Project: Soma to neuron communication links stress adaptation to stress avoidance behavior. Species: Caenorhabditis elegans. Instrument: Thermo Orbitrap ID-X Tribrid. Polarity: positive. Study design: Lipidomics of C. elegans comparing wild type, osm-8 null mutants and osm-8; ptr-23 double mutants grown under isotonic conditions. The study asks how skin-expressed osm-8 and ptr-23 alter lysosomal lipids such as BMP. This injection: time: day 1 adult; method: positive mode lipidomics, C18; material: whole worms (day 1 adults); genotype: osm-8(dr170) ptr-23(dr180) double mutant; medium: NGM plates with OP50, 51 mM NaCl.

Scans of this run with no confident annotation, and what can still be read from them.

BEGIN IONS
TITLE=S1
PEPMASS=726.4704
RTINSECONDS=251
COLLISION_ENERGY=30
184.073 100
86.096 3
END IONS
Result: Tentative composition C39H69NO9P+. Another ion of the same compound would help confirm this. Confidence 0.72.
Fragment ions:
- 184.073: C5H15NO4P+

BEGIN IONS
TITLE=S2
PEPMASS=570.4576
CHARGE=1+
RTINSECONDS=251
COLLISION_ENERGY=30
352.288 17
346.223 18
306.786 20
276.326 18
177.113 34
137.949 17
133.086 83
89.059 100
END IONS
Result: Likely formula C29H60O9 ([M+NH4]+, ion C29H64NO9+). Likely class: Organooxygen compounds. Confidence 0.89.
Chance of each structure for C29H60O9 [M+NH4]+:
- CCCCCCCCCCCCCOCCOCCOCCOCCOCCOCCOCCOCCO (0.30)
- CC(C)CCCCCCCCCCOCCOCCOCCOCCOCCOCCOCCOCCO (0.05)
- CCCCCCCCCCCCOCC(C)OCCOCCOCCOCCOCCOCCOCCO (0.04)
- other (0.61)
Fragment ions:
- 89.059: C4H9O2+
- 133.086: C6H13O3+
- 177.113: C8H17O4+

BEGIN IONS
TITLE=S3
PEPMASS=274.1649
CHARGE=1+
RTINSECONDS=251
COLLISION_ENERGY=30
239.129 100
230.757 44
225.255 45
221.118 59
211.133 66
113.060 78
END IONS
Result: Tentative composition C13H24NO5+.

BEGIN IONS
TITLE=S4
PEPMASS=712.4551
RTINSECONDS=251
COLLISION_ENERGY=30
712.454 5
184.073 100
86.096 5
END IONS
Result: Tentatively the lipid PS O-32:5 (C38H66NO9P, [M+H]+). This scan alone may not settle the call. Confidence 0.59.
Fragment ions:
- 86.096: C5H12N+
- 184.073: C5H15NO4P+
- 712.454: C38H67NO9P+ precursor

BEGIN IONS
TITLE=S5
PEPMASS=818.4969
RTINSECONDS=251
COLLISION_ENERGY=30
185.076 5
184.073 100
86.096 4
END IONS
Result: Tentative composition C43H74NNaO10P+. Likely class: Glycerophospholipids. Another ion of the same compound would help confirm this. Confidence 0.86. The spectrum may be mixed.
Fragment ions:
- 86.096: C5H12N+

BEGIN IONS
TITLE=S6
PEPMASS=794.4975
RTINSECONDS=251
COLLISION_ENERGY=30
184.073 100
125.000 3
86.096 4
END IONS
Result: Likely the lipid PS 37:6 (C43H72NO10P, [M+H]+). Confidence 0.70.
Fragment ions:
- 86.096: C5H12N+
- 184.073: C5H15NO4P+

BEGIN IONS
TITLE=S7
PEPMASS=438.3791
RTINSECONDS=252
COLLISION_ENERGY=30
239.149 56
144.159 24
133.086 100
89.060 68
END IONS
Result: Tentative composition C23H52NO6+. Likely class: Organooxygen compounds. Confidence 0.77. The spectrum may be mixed.
Fragment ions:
- 239.149: C10H23O6+ (loss of C13H29N)

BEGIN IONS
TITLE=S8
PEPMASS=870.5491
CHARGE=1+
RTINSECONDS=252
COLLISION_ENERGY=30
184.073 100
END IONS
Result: Tentative composition C46H81NO12P+. Confidence 0.82.
Chance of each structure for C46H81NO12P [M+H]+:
- CCCCCC(O)C=CC1C(=O)CC(O)C1CCCCCCC(=O)OCC(COP(=O)(O)OCC[N+](C)(C)C)OC(=O)CCCCCCCCc1oc(CCC)c(C)c1C (0.06)
- CCCCCC(O)C=CC1C(=O)CC(O)C1CCCCCCC(=O)OC(COC(=O)CCCCCCCCc1oc(CCC)c(C)c1C)COP(=O)(O)OCC[N+](C)(C)C (0.06)
- other (0.88)
Fragment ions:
- 184.073: C5H15NO4P+

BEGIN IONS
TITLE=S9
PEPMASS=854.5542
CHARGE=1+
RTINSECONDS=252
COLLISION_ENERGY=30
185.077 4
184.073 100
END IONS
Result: Tentative composition C46H81NO11P+. Confidence 0.72.
Fragment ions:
- 184.073: C5H15NO4P+

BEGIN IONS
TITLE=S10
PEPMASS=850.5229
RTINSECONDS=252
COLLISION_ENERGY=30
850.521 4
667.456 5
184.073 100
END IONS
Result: Tentative composition C46H77NO11P+. Confidence 0.82.
Fragment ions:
- 184.073: C5H15NO4P+
- 667.456: C41H63O7+ (loss of C5H14NO4P)
- 850.521: C46H77NO11P+ precursor

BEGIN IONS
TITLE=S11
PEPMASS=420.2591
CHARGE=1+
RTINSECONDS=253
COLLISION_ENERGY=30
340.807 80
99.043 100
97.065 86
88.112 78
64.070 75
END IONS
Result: Tentative composition C20H38NO8+. Confidence 0.51.
Fragment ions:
- 88.112: C5H14N+
- 97.065: C6H9O+
- 99.043: C5H7O2+

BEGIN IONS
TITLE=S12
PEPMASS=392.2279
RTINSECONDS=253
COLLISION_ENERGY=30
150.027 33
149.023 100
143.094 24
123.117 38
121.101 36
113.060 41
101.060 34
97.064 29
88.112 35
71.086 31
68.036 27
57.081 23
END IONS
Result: Tentative composition C18H34NO8+. This scan alone may not settle the call. Confidence 0.78. The spectrum may be mixed.
Fragment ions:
- 71.086: C5H11+
- 88.112: C5H14N+
- 97.064: C6H9O+
- 101.060: C5H9O2+
- 113.060: C6H9O2+
- 121.101: C9H13+
- 123.117: C9H15+
- 149.023: C8H5O3+

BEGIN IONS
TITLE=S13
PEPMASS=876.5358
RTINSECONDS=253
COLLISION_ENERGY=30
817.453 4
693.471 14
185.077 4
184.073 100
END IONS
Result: Tentative composition C46H80NNaO11P+. Another ion of the same compound would help confirm this. Confidence 0.70.

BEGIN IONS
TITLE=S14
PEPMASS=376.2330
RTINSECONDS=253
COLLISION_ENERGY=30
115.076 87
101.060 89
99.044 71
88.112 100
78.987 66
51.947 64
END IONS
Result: Tentative composition C18H34NO7+. Confidence 0.65.
Fragment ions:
- 88.112: C5H14N+
- 99.044: C5H7O2+
- 101.060: C5H9O2+
- 115.076: C6H11O2+

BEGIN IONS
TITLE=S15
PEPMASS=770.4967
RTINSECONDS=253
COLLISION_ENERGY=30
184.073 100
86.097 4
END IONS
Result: Likely formula C41H72NO10P ([M+H]+, ion C41H73NO10P+). Confidence 0.72.
Fragment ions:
- 86.097: C5H12N+
- 184.073: C5H15NO4P+

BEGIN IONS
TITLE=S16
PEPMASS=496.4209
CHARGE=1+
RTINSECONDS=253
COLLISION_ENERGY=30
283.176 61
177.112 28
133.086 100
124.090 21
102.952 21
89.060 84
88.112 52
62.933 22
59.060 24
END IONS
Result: Tentative composition C26H58NO7+. Confidence 0.68.
Fragment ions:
- 283.176: C12H27O7+

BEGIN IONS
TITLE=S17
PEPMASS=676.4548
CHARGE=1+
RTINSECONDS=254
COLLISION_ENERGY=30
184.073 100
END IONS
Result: Tentative composition C35H67NO9P+. Confidence 0.51.
Fragment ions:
- 184.073: C5H15NO4P+

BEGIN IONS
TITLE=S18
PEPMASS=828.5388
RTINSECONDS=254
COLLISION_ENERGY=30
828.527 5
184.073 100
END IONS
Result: [M+H]+ of C44H78NO11P; a weak lead is CCCCCC=CCC1C(=CC2OC2CCCC(=O)OC(COC(=O)CCCCCCCCCCCCCCC)COP(=O)([O-])OCC[N+](C)(C)C)C(=O)CC1O or something close to it. Likely class: Glycerophospholipids. Confidence 0.50.
Chance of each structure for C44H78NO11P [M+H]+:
- CCCCCC=CCC1C(=CC2OC2CCCC(=O)OC(COC(=O)CCCCCCCCCCCCCCC)COP(=O)([O-])OCC[N+](C)(C)C)C(=O)CC1O (0.41)
- CCCCCCC=CCCCCCCCC(=O)OCC(COP(=O)([O-])OCC[N+](C)(C)C)OC(=O)CCCC=CCC1C(=O)CC(O)C1C=CC(O)CCCCC (0.03)
- other (0.56)
Fragment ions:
- 184.073: C5H15NO4P+
- 828.527: C44H79NO11P+ precursor

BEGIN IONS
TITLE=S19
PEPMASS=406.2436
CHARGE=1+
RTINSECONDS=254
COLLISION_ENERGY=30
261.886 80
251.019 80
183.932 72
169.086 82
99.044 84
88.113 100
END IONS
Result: Tentative composition C19H36NO8+. This scan alone may not settle the call. Confidence 0.75.
Fragment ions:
- 99.044: C5H7O2+
- 169.086: C9H13O3+

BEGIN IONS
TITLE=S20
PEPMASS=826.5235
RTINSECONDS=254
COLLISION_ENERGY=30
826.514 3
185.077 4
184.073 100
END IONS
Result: Tentative composition C44H77NO11P+. This scan alone may not settle the call. Confidence 0.70.
Fragment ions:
- 184.073: C5H15NO4P+
- 826.514: C44H77NO11P+ precursor

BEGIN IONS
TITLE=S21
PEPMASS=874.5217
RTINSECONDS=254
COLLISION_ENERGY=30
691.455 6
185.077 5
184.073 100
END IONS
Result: Tentative composition C46H78NNaO11P+. Likely class: Glycerophospholipids. Another ion of the same compound would help confirm this. Confidence 0.79.

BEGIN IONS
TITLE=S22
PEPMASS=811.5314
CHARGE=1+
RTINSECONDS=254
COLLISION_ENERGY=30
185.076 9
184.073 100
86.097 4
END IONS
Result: [M+H]+ of C44H76NO10P; a weak lead is CCCCCC(=O)C=CC=CCCCCCCCC(=O)OCC(COP(=O)(O)OCC[N+](C)(C)C)OC(=O)CCCCCCCCc1oc(CCC)c(C)c1C or something close to it. What was isolated is the M+1 isotope of that ion. Confidence 0.51.
